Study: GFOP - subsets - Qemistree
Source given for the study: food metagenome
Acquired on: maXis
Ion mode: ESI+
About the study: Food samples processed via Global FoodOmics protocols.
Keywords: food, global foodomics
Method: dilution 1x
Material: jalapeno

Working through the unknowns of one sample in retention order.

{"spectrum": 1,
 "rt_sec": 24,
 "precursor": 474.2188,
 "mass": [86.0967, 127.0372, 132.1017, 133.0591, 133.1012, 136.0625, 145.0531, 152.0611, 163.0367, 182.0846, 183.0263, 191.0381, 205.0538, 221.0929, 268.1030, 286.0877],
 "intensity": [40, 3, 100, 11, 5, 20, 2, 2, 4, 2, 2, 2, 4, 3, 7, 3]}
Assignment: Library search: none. No confident formula. Small ions: 133.1012 C10H13+, 132.1017 C6H14NO2+, 86.0967 C5H12N+. Commonly read as 86.0967 (leucine or isoleucine immonium), though other structures fit.

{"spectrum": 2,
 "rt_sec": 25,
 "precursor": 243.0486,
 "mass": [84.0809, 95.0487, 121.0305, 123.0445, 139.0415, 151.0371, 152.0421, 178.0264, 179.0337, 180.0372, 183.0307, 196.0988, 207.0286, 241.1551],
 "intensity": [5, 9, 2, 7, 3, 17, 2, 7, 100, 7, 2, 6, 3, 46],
 "ion": ["", "C6H7O+", "", "C7H7O2+", "", "", "", "", "", "", "", "", "", ""]}
Assignment: Best ion formula, uncertain: C9H8N4NaO3+. Another ion of the same compound would help confirm this. (p = 0.63)

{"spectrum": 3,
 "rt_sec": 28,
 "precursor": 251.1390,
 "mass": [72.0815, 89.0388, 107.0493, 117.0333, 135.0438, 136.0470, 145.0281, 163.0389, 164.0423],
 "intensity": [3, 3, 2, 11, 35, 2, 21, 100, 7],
 "ion": ["", "", "", "C8H5O+", "C8H7O2+ from *C=Cc1ccc(O)c(O)c1", "", "", "C9H7O3+ caffeoyl acylium", ""]}
Assignment: Likely Caffeoyl putrescin, NCCCCNC(=O)C=Cc1ccc(O)c(O)c1 (C13H18N2O3, [M+H]+). (p = 0.88).
Candidates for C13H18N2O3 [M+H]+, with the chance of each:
- Caffeoyl putrescin, NCCCCNC(=O)C=Cc1ccc(O)c(O)c1 (88%)
- none of these (12%)

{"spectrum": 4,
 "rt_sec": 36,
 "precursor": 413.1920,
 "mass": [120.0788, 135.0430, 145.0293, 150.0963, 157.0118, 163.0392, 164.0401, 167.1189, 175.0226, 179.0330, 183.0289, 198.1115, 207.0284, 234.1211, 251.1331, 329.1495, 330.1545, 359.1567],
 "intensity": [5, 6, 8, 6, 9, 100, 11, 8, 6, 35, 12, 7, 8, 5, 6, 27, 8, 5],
 "ion": ["", "", "C9H5O2+", "", "", "C9H7O3+", "", "", "", "C9H7O4+", "C8H7O5+", "C10H16NO3+", "C10H7O5+", "", "", "C18H21N2O4+ (loss of CH8O4)", "", ""]}
Assignment: Ion C19H29N2O8+, likely [M+H]+ of C19H28N2O8; structure open. (p = 0.74).
Candidates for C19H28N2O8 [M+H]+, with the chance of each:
- O=C(C=Cc1ccc(O)c(O)c1)NCCCCNCC(=O)C(O)C(O)C(O)CO (in silico) (15%)
- none of these (85%)

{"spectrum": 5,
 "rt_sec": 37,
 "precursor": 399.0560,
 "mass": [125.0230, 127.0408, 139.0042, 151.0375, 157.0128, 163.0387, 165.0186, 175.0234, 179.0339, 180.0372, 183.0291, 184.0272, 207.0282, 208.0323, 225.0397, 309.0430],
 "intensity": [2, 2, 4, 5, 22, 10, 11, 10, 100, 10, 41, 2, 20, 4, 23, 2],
 "ion": ["", "", "", "", "C6H5O5+", "C9H7O3+", "C8H5O4+", "C6H7O6+", "C9H7O4+", "", "C8H7O5+", "", "C10H7O5+", "", "C10H9O6+", ""]}
Assignment: Best ion formula, uncertain: C16H15O12+. (p = 0.61)

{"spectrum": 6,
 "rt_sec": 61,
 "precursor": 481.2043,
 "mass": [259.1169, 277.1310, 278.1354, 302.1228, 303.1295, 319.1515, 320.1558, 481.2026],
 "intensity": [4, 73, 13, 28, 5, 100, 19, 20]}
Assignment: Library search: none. No confident formula. Mass differences fit C6H10O5 to 319.1515.

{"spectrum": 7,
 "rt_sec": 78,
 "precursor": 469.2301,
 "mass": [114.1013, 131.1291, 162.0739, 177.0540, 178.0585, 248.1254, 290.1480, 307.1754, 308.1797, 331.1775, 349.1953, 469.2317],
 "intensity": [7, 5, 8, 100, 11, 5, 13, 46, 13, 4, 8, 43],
 "ion": ["", "C5H15N4+", "", "C10H9O3+", "", "", "", "", "", "", "C15H29N2O7+", "C21H33N4O8+ precursor"]}
Assignment: Ion C21H33N4O8+, likely [M+H]+ of C21H32N4O8; structure open. (p = 0.77)

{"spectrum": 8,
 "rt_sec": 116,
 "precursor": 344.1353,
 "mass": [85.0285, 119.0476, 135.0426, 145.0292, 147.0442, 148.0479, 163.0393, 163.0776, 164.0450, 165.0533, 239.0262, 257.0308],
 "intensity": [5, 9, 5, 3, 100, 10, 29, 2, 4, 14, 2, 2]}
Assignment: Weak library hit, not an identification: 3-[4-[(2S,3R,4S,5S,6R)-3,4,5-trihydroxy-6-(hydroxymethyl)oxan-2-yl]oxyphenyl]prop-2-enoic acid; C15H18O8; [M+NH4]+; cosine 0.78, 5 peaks. No confident formula.

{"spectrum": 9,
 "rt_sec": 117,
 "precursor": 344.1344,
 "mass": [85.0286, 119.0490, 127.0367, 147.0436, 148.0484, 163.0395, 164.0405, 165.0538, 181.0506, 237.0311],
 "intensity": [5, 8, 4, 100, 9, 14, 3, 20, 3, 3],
 "ion": ["C4H5O2+", "C8H7O+", "", "C9H7O2+", "", "C9H7O3+", "", "C9H9O3+", "", ""]}
Assignment: [M+NH4]+ of C15H18O8; a weak lead is Coumaroyl Hexoside, O=C(C=Cc1ccc(O)cc1)OC1OC(CO)C(O)C(O)C1O or something close to it. (p = 0.56).
Candidates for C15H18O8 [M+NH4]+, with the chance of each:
- Coumaroyl Hexoside, O=C(C=Cc1ccc(O)cc1)OC1OC(CO)C(O)C(O)C1O (56%)
- O=C(C=Cc1ccccc1O)OC1OC(CO)C(O)C(O)C1O (5%)
- O=C(C=Cc1ccc(O)cc1)OCC1OC(O)C(O)C(O)C1O (4%)
- O=C(O)C=Cc1ccc(OC2OC(CO)C(O)C(O)C2O)cc1 (4%)
- none of these (31%)

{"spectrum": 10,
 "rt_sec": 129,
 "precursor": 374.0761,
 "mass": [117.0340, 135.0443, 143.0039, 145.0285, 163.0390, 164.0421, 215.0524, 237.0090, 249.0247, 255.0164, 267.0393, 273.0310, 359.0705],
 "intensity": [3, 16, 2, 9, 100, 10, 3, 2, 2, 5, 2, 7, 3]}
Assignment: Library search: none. No confident formula.

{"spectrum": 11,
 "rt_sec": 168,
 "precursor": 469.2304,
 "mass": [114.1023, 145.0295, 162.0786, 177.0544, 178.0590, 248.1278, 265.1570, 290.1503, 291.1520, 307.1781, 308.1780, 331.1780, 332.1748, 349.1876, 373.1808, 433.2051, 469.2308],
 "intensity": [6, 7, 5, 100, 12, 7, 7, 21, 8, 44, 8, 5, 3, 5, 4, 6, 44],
 "ion": ["C5H12N3+", "", "", "C10H9O3+", "", "C14H18NO3+", "", "C15H20N3O3+", "", "C17H25NO4+•", "", "", "", "C17H25N4O4+", "", "", "C21H33N4O8+ precursor"]}
Assignment: Ion C21H33N4O8+, likely [M+H]+ of C21H32N4O8; structure open. (p = 0.77)

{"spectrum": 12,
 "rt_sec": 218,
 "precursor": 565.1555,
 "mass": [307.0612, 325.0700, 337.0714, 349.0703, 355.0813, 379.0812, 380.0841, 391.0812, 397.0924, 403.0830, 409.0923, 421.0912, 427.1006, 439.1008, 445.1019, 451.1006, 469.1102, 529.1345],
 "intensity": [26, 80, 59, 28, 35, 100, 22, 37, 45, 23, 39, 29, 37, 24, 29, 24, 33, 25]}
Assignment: Ion formula C26H29O14+; adduct and structure open.

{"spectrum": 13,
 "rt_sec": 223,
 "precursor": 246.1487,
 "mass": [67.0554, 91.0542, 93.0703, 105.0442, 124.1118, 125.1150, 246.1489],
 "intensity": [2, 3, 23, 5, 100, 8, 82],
 "ion": ["", "", "C7H9+", "", "C8H14N+", "", "C15H20NO2+ precursor"]}
Assignment: Tentatively 3beta-Benzoyloxytropane, CN1C2CCC1CC(OC(=O)c1ccccc1)C2 (C15H19NO2, [M+H]+). Likely class: Benzene and substituted derivatives. (p = 0.65).
Candidates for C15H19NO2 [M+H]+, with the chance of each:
- 3beta-Benzoyloxytropane, CN1C2CCC1CC(OC(=O)c1ccccc1)C2 (65%)
- none of these (35%)

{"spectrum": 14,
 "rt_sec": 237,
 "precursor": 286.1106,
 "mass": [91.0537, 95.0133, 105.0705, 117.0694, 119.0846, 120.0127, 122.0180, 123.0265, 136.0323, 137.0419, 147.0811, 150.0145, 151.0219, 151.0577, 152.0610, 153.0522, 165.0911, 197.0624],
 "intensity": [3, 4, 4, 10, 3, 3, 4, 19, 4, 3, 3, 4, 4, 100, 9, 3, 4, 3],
 "ion": ["", "", "", "C9H9+", "", "", "", "C7H7S+", "", "", "", "", "C8H7OS+", "C9H11S+", "", "", "C10H13O2+", ""]}
Assignment: Best ion formula, uncertain: C13H20NO4S+. This scan alone may not settle the call. (p = 0.87)

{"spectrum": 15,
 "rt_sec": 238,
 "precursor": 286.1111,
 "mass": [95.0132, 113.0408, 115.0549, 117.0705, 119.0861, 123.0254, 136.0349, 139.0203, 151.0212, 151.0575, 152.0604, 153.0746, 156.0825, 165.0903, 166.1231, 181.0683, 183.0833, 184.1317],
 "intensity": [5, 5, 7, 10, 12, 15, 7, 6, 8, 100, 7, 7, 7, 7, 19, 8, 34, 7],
 "ion": ["C5H3O2+", "", "C9H7+", "C9H9+", "C9H11+", "C7H7S+", "", "C7H7OS+", "C8H7OS+", "C9H11S+", "", "", "", "C10H13O2+", "C10H16NO+", "C10H13OS+", "C10H15OS+", ""]}
Assignment: Best ion formula, uncertain: C13H20NO4S+. (p = 0.88)
